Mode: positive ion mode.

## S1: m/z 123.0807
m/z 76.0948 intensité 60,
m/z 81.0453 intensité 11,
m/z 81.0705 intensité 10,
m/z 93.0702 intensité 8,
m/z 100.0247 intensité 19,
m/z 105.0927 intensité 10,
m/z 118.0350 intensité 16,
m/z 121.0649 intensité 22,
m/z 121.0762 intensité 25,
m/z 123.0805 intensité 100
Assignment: Best ion formula, uncertain: C8H11O+. The spectrum may be mixed. Eluted at 777 s. Energy setting: 30.

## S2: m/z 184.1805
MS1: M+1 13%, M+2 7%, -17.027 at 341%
m/z 70.0658 intensité 18 <C4H8N+>,
m/z 72.0815 intensité 70 <C4H10N+>,
m/z 74.0971 intensité 33 <C4H12N+>,
m/z 96.0811 intensité 12 <C6H10N+>,
m/z 113.1075 intensité 100 <C6H13N2+>,
m/z 123.0806 intensité 13,
m/z 123.0918 intensité 19,
m/z 139.1229 intensité 54 <C8H15N2+>,
m/z 141.1385 intensité 40 <C8H17N2+>,
m/z 184.1806 intensité 31 <C10H22N3+ precursor>
Assignment: Likely formula C10H21N3 ([M+H]+, ion C10H22N3+). Eluted at 782 s. Energy setting: 30.

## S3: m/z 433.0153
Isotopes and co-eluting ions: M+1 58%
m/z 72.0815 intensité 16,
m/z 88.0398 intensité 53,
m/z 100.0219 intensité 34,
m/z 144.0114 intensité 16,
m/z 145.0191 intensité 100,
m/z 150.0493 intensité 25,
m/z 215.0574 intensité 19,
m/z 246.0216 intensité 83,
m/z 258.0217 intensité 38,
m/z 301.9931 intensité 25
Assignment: By mass alone: 88.0398 C3H6NO2+, 72.0815 C4H10N+. Eluted at 782 s. Energy setting: 30.

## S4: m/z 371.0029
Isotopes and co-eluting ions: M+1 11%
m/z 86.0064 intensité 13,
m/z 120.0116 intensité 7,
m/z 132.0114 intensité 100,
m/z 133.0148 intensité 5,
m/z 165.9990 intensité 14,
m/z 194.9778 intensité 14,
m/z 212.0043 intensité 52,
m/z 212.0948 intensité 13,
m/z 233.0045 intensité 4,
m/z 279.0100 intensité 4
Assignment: Tentative formulas, best first: C9H11N2O12S+ (88% of fragment height). Eluted at 783 s. Energy setting: 30.

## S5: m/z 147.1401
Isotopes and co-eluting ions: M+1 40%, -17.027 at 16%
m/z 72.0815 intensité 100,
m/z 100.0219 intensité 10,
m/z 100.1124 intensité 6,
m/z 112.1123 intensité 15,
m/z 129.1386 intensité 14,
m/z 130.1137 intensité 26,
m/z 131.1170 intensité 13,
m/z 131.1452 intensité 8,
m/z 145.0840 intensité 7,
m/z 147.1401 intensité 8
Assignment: Likely formula C7H16N2O ([M+H]+, ion C7H17N2O+). The selected precursor is its M+2 isotope peak. Eluted at 783 s. Energy setting: 30.

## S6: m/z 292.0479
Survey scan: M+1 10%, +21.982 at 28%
m/z 72.0815 intensité 47 <C4H10N+>,
m/z 84.0813 intensité 39 <C5H10N+>,
m/z 89.1078 intensité 60,
m/z 95.0608 intensité 34,
m/z 132.0114 intensité 100 <C4H6NO2S+>,
m/z 218.0480 intensité 77 <C8H12NO4S+>,
m/z 228.0320 intensité 68 <C9H10NO4S+>,
m/z 246.0427 intensité 82 <C9H12NO5S+>,
m/z 274.0375 intensité 58 <C10H12NO6S+>,
m/z 275.1383 intensité 80
Assignment: Best ion formula, uncertain: C10H14NO7S+. Another ion of the same compound would help confirm this. Eluted at 786 s. Energy setting: 30.

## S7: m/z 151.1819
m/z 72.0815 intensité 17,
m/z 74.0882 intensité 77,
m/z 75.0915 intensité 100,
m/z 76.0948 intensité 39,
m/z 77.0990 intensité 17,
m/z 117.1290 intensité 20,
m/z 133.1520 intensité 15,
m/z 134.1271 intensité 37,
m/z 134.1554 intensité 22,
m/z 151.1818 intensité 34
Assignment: Unknown. The spectrum may be mixed. Eluted at 789 s. Energy setting: 30.

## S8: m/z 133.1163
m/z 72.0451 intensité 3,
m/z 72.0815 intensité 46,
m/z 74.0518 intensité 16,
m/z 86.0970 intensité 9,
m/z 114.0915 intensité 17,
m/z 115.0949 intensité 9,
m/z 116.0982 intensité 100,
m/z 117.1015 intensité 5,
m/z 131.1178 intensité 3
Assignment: No confident match or formula. The spectrum may be mixed. Eluted at 789 s. Energy setting: 30.

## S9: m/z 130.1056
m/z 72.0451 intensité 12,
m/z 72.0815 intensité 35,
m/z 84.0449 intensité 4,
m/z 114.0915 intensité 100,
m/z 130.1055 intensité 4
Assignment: Composition C6H13N2O+; not identified further. The selected precursor is its M+1 isotope peak. The spectrum may be mixed. Eluted at 791 s. Energy setting: 30.

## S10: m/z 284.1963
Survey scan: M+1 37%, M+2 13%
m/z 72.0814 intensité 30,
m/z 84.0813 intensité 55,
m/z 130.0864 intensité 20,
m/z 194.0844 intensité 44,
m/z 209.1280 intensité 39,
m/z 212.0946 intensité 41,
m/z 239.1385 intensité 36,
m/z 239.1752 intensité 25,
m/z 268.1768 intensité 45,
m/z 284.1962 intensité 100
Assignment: Mass differences fit CH3NO to 239.1752, C2H7N to 239.1385. By mass alone: 130.0864 C6H12NO2+, 84.0813 C5H10N+, 72.0814 C4H10N+. Eluted at 791 s. Energy setting: 30.

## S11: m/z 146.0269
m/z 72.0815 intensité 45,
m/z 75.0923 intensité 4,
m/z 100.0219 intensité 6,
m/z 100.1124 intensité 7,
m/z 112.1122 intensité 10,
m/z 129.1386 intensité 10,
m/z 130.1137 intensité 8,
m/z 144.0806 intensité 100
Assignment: Best ion formula, uncertain: C5H8NO2S+. Much of the strong signal is not assigned to this ion. The spectrum may be mixed. Eluted at 798 s. Energy setting: 30.

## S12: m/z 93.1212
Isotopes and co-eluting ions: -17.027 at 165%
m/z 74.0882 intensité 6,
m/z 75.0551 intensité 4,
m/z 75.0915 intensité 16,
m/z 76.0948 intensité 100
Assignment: Mass differences fit NH3 to 76.0948. Eluted at 799 s. Energy setting: 30.

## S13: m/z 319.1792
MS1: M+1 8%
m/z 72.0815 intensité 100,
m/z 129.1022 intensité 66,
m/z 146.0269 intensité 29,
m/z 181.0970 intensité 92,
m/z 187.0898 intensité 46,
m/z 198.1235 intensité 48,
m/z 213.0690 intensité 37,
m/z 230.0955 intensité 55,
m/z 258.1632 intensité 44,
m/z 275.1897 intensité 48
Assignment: Tentative formulas, best first: C13H27N4O3S+ (88% of fragment height). The first would be C13H26N4O3S as [M+H]+. Under C13H27N4O3S+: fragments: 275.1897 C12H27N4OS+, 258.1632 C12H24N3OS+, 230.0955 C9H16N3O2S+, 198.1235 C9H16N3O2+, 187.0898 C8H15N2OS+, 181.0970 C9H13N2O2+, 146.0269 C5H8NO2S+, 129.1022 C6H13N2O+, 72.0815 C4H10N+. Mass differences fit CO2 to 275.1897. Eluted at 800 s. Energy setting: 30.

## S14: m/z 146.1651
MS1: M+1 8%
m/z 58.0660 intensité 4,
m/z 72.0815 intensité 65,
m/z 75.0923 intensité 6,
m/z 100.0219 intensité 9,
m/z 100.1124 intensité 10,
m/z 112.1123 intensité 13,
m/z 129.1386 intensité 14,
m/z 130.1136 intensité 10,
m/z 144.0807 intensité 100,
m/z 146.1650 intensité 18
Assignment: Tentatively spermidine, NCCCCNCCCN (C7H19N3, [M+H]+). Eluted at 800 s. Energy setting: 30.

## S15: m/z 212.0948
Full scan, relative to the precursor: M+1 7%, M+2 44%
m/z 58.0655 intensité 1 <C3H8N+>,
m/z 72.0815 intensité 2 <C4H10N+>,
m/z 90.0918 intensité 5 <C4H12NO+>,
m/z 95.0495 intensité 1 <C6H7O+>,
m/z 123.0111 intensité 2 <C3H7O3S+>,
m/z 141.0003 intensité 5,
m/z 158.0269 intensité 4,
m/z 168.0688 intensité 1 <C5H14NO3S+>,
m/z 195.1128 intensité 1,
m/z 212.0948 intensité 100 <C7H18NO4S+ precursor>
Assignment: Best ion formula, uncertain: C7H18NO4S+. Likely class: Organic sulfonic acids and derivatives. Eluted at 801 s. Energy setting: 30.
Structure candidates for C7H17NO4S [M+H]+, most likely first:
  C[N+](C)(CCO)CCCS(=O)(=O)[O-]: 0.40
  CCN(CCO)CCCS(=O)(=O)O (in silico): 0.03
  other: 0.57

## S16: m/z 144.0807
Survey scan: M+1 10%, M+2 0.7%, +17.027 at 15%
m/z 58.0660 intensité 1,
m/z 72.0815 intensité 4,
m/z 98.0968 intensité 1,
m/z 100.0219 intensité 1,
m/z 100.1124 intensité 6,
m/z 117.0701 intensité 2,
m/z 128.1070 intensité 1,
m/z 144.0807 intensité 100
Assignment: Best ion formula, uncertain: C10H10N+. Eluted at 803 s. Energy setting: 30.

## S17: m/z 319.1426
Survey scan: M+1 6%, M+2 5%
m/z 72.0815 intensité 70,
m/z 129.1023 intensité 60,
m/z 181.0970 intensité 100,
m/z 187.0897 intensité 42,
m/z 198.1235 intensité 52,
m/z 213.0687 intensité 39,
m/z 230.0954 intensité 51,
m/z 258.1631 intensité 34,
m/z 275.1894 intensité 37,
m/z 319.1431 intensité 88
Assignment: Tentative formulas, best first: C12H23N4O4S+ (86% of fragment height). The first would be C12H22N4O4S as [M+H]+. Under C12H23N4O4S+: assigned ions: 230.0954 C9H16N3O2S+, 213.0687 C9H13N2O2S+, 198.1235 C9H16N3O2+, 187.0897 C8H15N2OS+, 181.0970 C9H13N2O2+, 129.1023 C6H13N2O+, 72.0815 C4H10N+. Eluted at 803 s. Energy setting: 30.

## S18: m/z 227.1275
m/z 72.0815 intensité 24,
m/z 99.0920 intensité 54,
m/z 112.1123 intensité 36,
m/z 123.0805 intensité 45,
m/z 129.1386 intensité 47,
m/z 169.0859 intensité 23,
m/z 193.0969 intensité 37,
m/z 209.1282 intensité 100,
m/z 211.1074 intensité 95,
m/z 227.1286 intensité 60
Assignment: By mass alone: 123.0805 C8H11O+, 99.0920 C5H11N2+, 72.0815 C4H10N+. The spectrum may be mixed. Eluted at 806 s. Energy setting: 30.

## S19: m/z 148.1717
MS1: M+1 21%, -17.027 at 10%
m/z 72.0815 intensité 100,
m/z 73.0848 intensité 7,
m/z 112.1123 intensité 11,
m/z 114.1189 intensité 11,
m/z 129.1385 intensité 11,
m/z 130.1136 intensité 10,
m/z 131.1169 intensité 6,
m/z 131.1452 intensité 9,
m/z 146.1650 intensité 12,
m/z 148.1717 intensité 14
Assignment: Tentatively spermidine, NCCCCNCCCN (C7H19N3, [M+H]+). The selected precursor is its M+2 isotope peak. Eluted at 806 s. Energy setting: 30.

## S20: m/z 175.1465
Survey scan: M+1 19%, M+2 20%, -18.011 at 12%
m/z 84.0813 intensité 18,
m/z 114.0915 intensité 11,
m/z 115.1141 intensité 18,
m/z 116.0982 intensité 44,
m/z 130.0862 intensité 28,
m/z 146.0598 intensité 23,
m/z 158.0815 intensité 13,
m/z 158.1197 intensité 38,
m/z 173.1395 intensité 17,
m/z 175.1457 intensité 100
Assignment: Mass differences fit NH3 to 158.1197. By mass alone: 84.0813 C5H10N+. Eluted at 809 s. Energy setting: 30.

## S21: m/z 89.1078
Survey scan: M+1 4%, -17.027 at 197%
m/z 72.0815 intensité 100 <C4H10N+>,
m/z 73.0848 intensité 5
Assignment: Likely formula C4H12N2 ([M+H]+, ion C4H13N2+). Eluted at 810 s. Energy setting: 30.
Structure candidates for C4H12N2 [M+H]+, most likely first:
  Putrescine, NCCCCN: 0.16
  1,1-Dimethylethylenediamine, CN(C)CCN: 0.05
  N-Ethylethylenediamine, CCNCCN: 0.03
  other: 0.76

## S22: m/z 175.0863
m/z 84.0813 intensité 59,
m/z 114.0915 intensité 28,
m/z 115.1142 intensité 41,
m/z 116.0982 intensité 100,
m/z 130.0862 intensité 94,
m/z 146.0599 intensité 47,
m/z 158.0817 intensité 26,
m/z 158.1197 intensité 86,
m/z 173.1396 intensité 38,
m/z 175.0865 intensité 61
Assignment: Best ion formula, uncertain: C10H11N2O+. This spectrum alone may not be enough to confirm it. The spectrum may be mixed. Eluted at 811 s. Energy setting: 30.

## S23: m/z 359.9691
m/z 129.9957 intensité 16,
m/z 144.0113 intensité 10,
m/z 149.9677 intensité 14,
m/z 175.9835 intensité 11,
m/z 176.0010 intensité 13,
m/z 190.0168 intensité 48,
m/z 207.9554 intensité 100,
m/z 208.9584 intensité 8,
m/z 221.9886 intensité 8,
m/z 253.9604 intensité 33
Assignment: Tentative formulas, best first: C8H10NO11S2+ (92% of fragment height). Eluted at 814 s. Energy setting: 30.

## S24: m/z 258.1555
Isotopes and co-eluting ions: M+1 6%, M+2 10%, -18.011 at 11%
m/z 72.0815 intensité 37 <C4H10N+>,
m/z 84.0814 intensité 49 <C5H10N+>,
m/z 111.0667 intensité 59 <C4H7N4+>,
m/z 113.0824 intensité 60 <C4H9N4+>,
m/z 116.0707 intensité 34 <C5H10NO2+>,
m/z 128.0819 intensité 35 <C5H10N3O+>,
m/z 212.0948 intensité 37,
m/z 226.1294 intensité 100 <C9H16N5O2+>,
m/z 256.1779 intensité 34,
m/z 258.1557 intensité 72 <C10H20N5O3+ precursor>
Assignment: Best ion formula, uncertain: C10H20N5O3+. This spectrum alone may not be enough to confirm it. Eluted at 816 s. Energy setting: 30.
Structure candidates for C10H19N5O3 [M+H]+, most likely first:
  CC(O)C1NC(=O)C(CCCNC(=N)N)NC1=O (in silico): 0.10
  other: 0.90

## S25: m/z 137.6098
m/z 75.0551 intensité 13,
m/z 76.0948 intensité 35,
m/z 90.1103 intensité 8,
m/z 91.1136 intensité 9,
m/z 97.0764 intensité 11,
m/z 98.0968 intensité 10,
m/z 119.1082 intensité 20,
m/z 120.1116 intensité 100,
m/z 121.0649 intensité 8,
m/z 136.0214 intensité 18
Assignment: Not annotated. The spectrum may be mixed. Eluted at 816 s. Energy setting: 30.

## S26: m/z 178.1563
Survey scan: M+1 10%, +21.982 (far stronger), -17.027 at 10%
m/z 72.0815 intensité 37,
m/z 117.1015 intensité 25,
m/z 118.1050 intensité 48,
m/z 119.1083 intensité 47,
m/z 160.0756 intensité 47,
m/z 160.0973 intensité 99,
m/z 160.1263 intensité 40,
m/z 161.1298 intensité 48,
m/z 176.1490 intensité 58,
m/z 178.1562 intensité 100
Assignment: Mass differences fit NH3 to 161.1298. By mass alone: 72.0815 C4H10N+. Eluted at 819 s. Energy setting: 30.

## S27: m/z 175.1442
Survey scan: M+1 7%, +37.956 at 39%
m/z 84.0813 intensité 46 <C5H10N+>,
m/z 115.1142 intensité 9,
m/z 116.0981 intensité 25,
m/z 130.0862 intensité 72 <C6H12NO2+>,
m/z 130.1225 intensité 12 <C7H16NO+>,
m/z 146.0598 intensité 12,
m/z 158.0816 intensité 8,
m/z 158.1197 intensité 21,
m/z 173.1395 intensité 9,
m/z 175.1446 intensité 100 <C8H19N2O2+ precursor>
Assignment: Likely formula C8H18N2O2 ([M+H]+, ion C8H19N2O2+). Eluted at 820 s. Energy setting: 30.

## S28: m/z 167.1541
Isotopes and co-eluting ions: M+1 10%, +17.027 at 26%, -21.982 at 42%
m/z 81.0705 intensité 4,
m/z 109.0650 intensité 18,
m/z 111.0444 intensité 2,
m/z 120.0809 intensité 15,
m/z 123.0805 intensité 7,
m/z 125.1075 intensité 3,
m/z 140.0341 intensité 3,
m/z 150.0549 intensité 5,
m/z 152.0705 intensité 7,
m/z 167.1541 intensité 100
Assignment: Composition C10H19N2+; not identified further. Another ion of the same compound would help confirm this. Eluted at 820 s. Energy setting: 30.

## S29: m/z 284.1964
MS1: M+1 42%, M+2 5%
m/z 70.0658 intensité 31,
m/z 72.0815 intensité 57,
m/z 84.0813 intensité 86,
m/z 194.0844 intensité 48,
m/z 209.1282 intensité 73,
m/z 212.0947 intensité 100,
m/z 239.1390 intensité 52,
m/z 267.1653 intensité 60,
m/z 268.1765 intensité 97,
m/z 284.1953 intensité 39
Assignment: Mass differences fit C2H7N to 239.1390. By mass alone: 84.0813 C5H10N+, 72.0815 C4H10N+, 70.0658 C4H8N+. Eluted at 820 s. Energy setting: 30.

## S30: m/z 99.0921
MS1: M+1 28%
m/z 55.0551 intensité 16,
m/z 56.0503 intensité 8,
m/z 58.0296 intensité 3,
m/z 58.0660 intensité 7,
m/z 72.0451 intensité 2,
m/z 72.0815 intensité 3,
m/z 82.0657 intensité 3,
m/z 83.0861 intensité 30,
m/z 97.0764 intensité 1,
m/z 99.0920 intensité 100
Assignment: Mass differences fit NH3 to 82.0657. By mass alone: 82.0657 C5H8N+, 72.0815 C4H10N+. Eluted at 822 s. Energy setting: 30.

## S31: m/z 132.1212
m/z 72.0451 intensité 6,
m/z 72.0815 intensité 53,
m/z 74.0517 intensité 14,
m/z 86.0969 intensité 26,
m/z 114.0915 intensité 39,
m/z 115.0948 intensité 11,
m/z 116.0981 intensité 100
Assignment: Composition C6H15N2O+; not identified further. The selected precursor is its M+1 isotope peak. The spectrum may be mixed. Eluted at 824 s. Energy setting: 30.

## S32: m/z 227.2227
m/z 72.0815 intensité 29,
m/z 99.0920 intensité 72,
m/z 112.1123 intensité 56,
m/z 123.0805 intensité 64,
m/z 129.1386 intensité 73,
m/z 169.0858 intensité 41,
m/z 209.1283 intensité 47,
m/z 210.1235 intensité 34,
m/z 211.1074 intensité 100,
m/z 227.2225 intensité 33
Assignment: By mass alone: 129.1386 C7H17N2+, 112.1123 C7H14N+, 99.0920 C5H11N2+, 72.0815 C4H10N+. The spectrum may be mixed. Eluted at 825 s. Energy setting: 30.

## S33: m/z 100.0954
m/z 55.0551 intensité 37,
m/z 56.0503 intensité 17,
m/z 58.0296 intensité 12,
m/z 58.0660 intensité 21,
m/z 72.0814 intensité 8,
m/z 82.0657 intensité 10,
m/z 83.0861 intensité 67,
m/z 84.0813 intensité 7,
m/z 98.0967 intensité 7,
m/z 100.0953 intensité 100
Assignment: No annotation. The spectrum may be mixed. Eluted at 826 s. Energy setting: 30.

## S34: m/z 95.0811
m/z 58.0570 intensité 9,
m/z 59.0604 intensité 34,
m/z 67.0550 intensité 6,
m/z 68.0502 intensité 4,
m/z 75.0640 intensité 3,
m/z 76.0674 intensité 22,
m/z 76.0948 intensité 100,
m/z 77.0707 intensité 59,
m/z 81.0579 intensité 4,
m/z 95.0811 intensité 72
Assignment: Mass differences fit H2O to 77.0707, 2 H2O to 59.0604. By mass alone: 77.0707 C2H9N2O+. Eluted at 828 s. Energy setting: 30.

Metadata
Organism or sample type: Mus musculus gut microbiota
Acquired on: Thermo Q Exactive Orbitrap
Study design: Fecal microbiota from mice were cultured anaerobically with 13C-labelled inulin or 13C-cellulose to trace fiber-derived metabolites. The design pairs each mouse sample across the two fibers, and the culture medium was analysed by stable isotope-resolved metabolomics.
Time: 24 h
Material: culture medium of fecal microbiota
Method: HILIC positive mode
Dose: 4 g/L
Treatment: 13C-inulin
Study: Analysis of metabolites in gut microbioal culture media and microbial cells
